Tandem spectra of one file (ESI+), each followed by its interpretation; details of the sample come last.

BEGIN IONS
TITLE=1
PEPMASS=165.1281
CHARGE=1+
165.128 999 precursor
163.112 426
107.086 239 C8H11+
147.117 238 C11H15+
105.070 223 C8H9+
121.101 219 C9H13+
119.086 217 C9H11+
163.076 211
93.070 184 C7H9+
137.096 180 C9H13O+
END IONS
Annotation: Composition C11H17O+; not identified further. tR 9.3 min.

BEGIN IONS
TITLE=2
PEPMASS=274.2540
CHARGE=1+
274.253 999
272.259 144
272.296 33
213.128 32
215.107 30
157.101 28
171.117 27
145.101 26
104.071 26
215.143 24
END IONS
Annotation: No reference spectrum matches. No confident formula. By mass alone: 145.101 C11H13+. tR 9.3 min.

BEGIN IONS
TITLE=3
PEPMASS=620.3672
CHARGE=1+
227.128 999 C12H19O4+
415.233 670 C21H35O8+
397.222 549 C21H33O7+
125.096 440 C8H13O+
189.112 337 C9H17O4+
171.102 336 C9H15O3+
97.102 263 C7H13+
153.091 202 C9H13O2+
416.236 155
567.317 155 C30H47O10+
END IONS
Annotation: Ion formula probably C30H54NO12+. tR 9.3 min.

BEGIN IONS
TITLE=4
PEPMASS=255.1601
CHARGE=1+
253.180 999
223.133 521 C13H19O3+
205.123 331 C13H17O2+
177.128 301 C12H17O+
255.159 229 precursor
195.117 225
197.133 190
121.102 180 C9H13+
95.086 179 C7H11+
81.071 170 C6H9+
END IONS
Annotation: Ion C14H23O4+, likely [M+H]+ of C14H22O4; structure open. tR 9.3 min.

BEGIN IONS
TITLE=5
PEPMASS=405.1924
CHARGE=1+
405.190 999 precursor
345.170 282 C20H25O5+
122.097 261
403.211 261
313.144 255 C19H21O4+
373.165 247 C21H25O6+
285.148 211 C18H21O3+
121.102 198 C9H13+
225.128 198 C16H17O+
327.159 193 C20H23O4+
END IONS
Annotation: Ion C22H29O7+, likely [M+H]+ of C22H28O7; structure open. tR 9.3 min.
Candidates for C22H28O7 [M+H]+, with the chance of each: COC(=O)C1CC(OC)C(=O)C2C1(C)CCC1C(=O)OC(c3ccoc3)CC12C: 0.08 | COC(=O)C1C2C3(C=CC(OC)C2(C)C(=O)O3)C2CCC3(OC)CC12CC31CO1: 0.04 | something else: 0.88

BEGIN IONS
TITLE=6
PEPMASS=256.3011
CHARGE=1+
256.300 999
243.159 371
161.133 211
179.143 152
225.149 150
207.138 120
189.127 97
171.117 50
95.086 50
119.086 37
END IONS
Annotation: Ion formula probably C17H38N+. This scan alone may not settle the call. Much of the strong signal is not assigned to this ion. tR 9.4 min.

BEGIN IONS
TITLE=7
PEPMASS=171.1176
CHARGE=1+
171.117 999 precursor
143.086 133 C11H11+
169.101 120
129.070 90 C10H9+
156.094 81 C12H12+•
128.951 33
89.072 28
109.065 27
145.101 26 C11H13+
128.062 26 C10H8+•
END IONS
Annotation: Ion formula probably C13H15+. tR 9.4 min.

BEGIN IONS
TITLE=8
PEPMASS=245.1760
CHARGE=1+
243.160 999
161.133 770 C12H17+
149.133 580 C11H17+
179.143 481 C12H19O+
95.086 416 C7H11+
245.175 401 precursor
185.133 356
189.128 327
171.117 324
167.143 321 C11H19O+
END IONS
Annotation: Ion C13H25O4+, likely [M+H]+ of C13H24O4; structure open. tR 9.4 min.

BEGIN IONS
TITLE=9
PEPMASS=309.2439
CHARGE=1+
277.216 999 C18H29O2+
309.242 752 precursor
237.127 273
81.071 250 C6H9+
291.195 232
151.112 226 C10H15O+
99.081 216 C6H11O+
95.086 216 C7H11+
71.086 210 C5H11+
107.086 205 C8H11+
END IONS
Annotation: Ion C19H33O3+, likely [M+H]+ of C19H32O3; structure open. tR 9.4 min.

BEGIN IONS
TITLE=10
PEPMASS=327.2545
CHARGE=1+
267.138 999
277.216 968 C18H29O2+
121.102 900 C9H13+
139.112 791 C9H15O+
81.071 771 C6H9+
95.086 691 C7H11+
309.242 598 C19H33O3+
269.154 526
113.097 500 C7H13O+
277.180 461
END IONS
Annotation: Ion formula probably C19H35O4+. tR 9.4 min.

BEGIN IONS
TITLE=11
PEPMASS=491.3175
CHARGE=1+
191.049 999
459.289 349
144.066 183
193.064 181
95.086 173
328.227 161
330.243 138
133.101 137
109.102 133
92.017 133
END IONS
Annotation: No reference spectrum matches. Ranked ion formulas (unconfirmed): C24H47N2O6S+ 0.15. Losses from the precursor: CH4O to 459.289. By mass alone: 144.066 C6H10NO3+, 133.101 C10H13+, 109.102 C8H13+, 95.086 C7H11+. tR 9.4 min.

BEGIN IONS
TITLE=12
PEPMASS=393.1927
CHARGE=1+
393.190 999 precursor
361.163 790 C20H25O6+
301.143 521 C18H21O4+
121.101 496 C9H13+
95.086 493 C7H11+
273.149 482 C17H21O3+
343.154 478 C20H23O5+
133.101 448 C10H13+
315.158 441 C19H23O4+
109.065 426 C7H9O+
END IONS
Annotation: Ion C21H29O7+, likely [M+H]+ of C21H28O7; structure open. tR 9.4 min.

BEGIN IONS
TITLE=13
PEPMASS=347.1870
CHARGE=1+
347.184 999 precursor
287.164 414 C18H23O3+
315.159 391 C19H23O4+
345.206 377
95.086 288 C7H11+
287.127 281 C17H19O4+
121.101 280 C9H13+
345.168 271
189.112 261 C9H17O4+
269.154 255 C18H21O2+
END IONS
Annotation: Ion C20H27O5+, likely [M+H]+ of C20H26O5; structure open. tR 9.4 min.
Candidates for C20H26O5 [M+H]+, with the chance of each: Gibberellin A37, C=C1CC23CC1CCC2C12CCC(O)C(C)(C(=O)OC1)C2C3C(=O)O: 0.06 | COC(=O)C1C2C3(C)CCCC2(COC3=O)C2CCC3CC12CC3=O: 0.04 | gibberellin A4 methyl ester, C=C1CC23CC1CCC2C12CCC(O)C(C)(C(=O)O1)C2C3C(=O)OC: 0.04 | something else: 0.86

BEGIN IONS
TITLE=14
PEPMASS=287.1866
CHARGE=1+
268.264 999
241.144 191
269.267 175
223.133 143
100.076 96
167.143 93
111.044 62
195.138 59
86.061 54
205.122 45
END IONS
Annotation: Ion formula probably C15H27O5+. Much of the strong signal is not assigned to this ion. tR 9.4 min.

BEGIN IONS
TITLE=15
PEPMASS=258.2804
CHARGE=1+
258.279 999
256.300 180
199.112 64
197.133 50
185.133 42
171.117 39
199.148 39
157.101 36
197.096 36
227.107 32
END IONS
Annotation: Ion formula probably C16H36NO+. tR 9.5 min.

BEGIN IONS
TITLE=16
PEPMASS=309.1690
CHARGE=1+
309.167 999 precursor
277.216 177
81.071 75 C6H9+
95.086 70 C7H11+
109.102 60 C8H13+
107.086 59 C8H11+
93.071 56 C7H9+
291.196 54
125.096 53 C8H13O+
261.149 49
END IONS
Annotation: Ion C15H26NaO5+, likely [M+Na]+ of C15H26O5; structure open. Another ion of the same compound would help confirm this. tR 9.5 min.

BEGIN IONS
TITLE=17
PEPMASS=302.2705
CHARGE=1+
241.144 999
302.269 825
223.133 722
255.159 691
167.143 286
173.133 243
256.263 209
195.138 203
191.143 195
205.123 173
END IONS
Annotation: Ion formula probably C17H36NO3+. Another ion of the same compound would help confirm this. Much of the strong signal is not assigned to this ion. tR 9.5 min.

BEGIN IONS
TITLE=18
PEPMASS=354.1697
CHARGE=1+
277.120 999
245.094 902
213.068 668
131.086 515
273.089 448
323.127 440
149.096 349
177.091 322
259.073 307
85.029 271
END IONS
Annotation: Likely metal adduct ion. tR 9.5 min.

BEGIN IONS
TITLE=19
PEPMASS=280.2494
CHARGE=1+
151.097 999 C6H15O4+
89.060 611
149.023 210
71.086 167 C5H11+
57.071 132 C4H9+
133.086 125
263.222 92 C14H31O4+
205.122 77
95.086 68 C7H11+
249.148 67
END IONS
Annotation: Tentatively 2-[2-(2-octoxyethoxy)ethoxy]ethanol, CCCCCCCCOCCOCCOCCO (C14H30O4, [M+NH4]+). Class: Organooxygen compounds. tR 9.5 min.
Candidates for C14H30O4 [M+NH4]+, with the chance of each: 2-[2-(2-octoxyethoxy)ethoxy]ethanol, CCCCCCCCOCCOCCOCCO: 0.54 | 2-[2-[2-(2-ethylhexoxy)ethoxy]ethoxy]ethanol, CCCCC(CC)COCCOCCOCCO: 0.03 | something else: 0.43

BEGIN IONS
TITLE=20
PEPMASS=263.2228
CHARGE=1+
89.060 999
151.097 743 C6H15O4+
71.086 312 C5H11+
57.071 269 C4H9+
203.107 185
133.101 173 C10H13+
95.086 167 C7H11+
133.086 161
121.101 160 C9H13+
161.096 154
END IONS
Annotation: [M+H]+ of C14H30O4; a weak lead is 2-[2-(2-octoxyethoxy)ethoxy]ethanol, CCCCCCCCOCCOCCOCCO or something close to it. tR 9.5 min.
Candidates for C14H30O4 [M+H]+, with the chance of each: 2-[2-(2-octoxyethoxy)ethoxy]ethanol, CCCCCCCCOCCOCCOCCO: 0.37 | something else: 0.63

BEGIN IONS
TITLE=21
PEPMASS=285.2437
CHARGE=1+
268.264 999
95.086 616 C7H11+
69.071 596 C5H9+
81.071 577 C6H9+
285.242 522 precursor
109.102 481 C8H13+
225.128 474
217.195 452 C16H25+
83.086 439 C6H11+
97.102 434 C7H13+
END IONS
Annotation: Ion C17H33O3+, likely [M+H]+ of C17H32O3; structure open. tR 9.5 min.

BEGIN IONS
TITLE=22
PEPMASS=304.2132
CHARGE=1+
273.185 999
241.144 731 C13H21O4+
243.138 629
245.154 469
223.133 465 C13H19O3+
133.101 463 C10H13+
95.086 445 C7H11+
245.118 441
161.096 416 C11H13O+
268.300 416
END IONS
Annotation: Ion C15H30NO5+, likely [M+NH4]+ of C15H26O5; structure open. tR 9.5 min.

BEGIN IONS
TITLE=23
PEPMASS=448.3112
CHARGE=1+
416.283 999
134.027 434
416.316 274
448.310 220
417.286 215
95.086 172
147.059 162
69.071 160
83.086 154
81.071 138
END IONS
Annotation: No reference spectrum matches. Ranked ion formulas (unconfirmed): C23H46NO5S+ 0.59. Top candidate: [M+H]+ of C23H45NO5S. Assuming C23H46NO5S+: fragment formulas: 416.283 C22H42NO4S+, 134.027 C4H8NO2S+, 95.086 C7H11+, 83.086 C6H11+, 81.071 C6H9+, 69.071 C5H9+. Losses from the precursor: CH4O to 416.283. tR 9.5 min.

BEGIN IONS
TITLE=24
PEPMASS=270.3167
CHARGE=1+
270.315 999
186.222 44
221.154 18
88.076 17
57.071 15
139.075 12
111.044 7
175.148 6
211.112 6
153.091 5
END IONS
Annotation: Composition C18H40N+; not identified further. tR 9.5 min.

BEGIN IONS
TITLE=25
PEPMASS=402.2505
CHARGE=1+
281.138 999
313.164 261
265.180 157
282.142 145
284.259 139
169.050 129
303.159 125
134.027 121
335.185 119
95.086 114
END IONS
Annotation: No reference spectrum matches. No confident formula. By mass alone: 95.086 C7H11+. tR 9.6 min.

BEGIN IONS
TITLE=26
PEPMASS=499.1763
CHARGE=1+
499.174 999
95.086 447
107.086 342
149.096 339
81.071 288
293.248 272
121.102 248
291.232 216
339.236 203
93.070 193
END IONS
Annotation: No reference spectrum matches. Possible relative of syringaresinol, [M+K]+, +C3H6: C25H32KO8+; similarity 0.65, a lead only. No confident formula. By mass alone: 121.102 C9H13+, 107.086 C8H11+, 95.086 C7H11+, 93.070 C7H9+, 81.071 C6H9+. tR 9.6 min.

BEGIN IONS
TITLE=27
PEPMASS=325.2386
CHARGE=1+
323.314 999
111.081 461 C7H11O+
279.195 368 C17H27O3+
89.060 358
293.211 302 C18H29O3+
57.071 295 C4H9+
307.248 277
81.071 269 C6H9+
209.117 269 C12H17O3+
197.210 266
END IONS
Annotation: Ion formula probably C19H33O4+. tR 9.6 min.

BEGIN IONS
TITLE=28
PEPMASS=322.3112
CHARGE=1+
322.310 999 precursor
196.206 376 C13H26N+
86.097 69 C5H12N+
81.071 58 C6H9+
95.086 54 C7H11+
289.180 52
175.112 52
133.101 45 C10H13+
111.044 44
197.209 40
END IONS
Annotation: Ion formula probably C21H40NO+. tR 9.6 min.

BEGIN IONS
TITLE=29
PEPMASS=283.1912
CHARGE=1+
265.180 999 C16H25O3+
95.086 804 C7H11+
283.190 783 precursor
223.112 774
81.071 705 C6H9+
225.128 658
223.148 652
109.102 619 C8H13+
121.101 616 C9H13+
195.174 533 C13H23O+
END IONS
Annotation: Ion C16H27O4+, likely [M+H]+ of C16H26O4; structure open. This scan alone may not settle the call. tR 9.6 min.

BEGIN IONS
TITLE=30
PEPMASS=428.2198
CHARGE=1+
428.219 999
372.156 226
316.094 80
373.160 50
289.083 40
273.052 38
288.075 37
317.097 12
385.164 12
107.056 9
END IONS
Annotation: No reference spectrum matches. Ranked ion formulas (unconfirmed): C23H30N3O5+ 0.63; C24H34N3S2+ 0.11. Top candidate: [M+H]+ of C23H29N3O5. Assuming C23H30N3O5+: fragment formulas: 372.156 C19H22N3O5+, 316.094 C15H14N3O5+, 289.083 C14H13N2O5+, 273.052 C13H9N2O5+. Losses from the precursor: C4H8 to 372.156. tR 9.6 min.

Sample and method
Listed for the study as a whole: Synechococcus, environmental samples
Instrument: Q Exactive HF-X
Preparation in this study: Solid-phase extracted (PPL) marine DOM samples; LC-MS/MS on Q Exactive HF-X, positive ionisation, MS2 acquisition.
Run details: method: positive mode, MS2, Q Exactive HF-X
Project: DOM Interlab-LCMS 2021 - lab 18
